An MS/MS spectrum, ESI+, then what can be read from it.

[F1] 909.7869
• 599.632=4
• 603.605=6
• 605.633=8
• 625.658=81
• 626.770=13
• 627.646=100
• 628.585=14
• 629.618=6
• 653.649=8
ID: Composition C57H106NaO6+; not identified further. This scan alone may not settle the call. Eluted at 28.9 min.

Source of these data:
Organism or sample type: Homo sapiens
MS platform: LTQ Velos ETD
Sample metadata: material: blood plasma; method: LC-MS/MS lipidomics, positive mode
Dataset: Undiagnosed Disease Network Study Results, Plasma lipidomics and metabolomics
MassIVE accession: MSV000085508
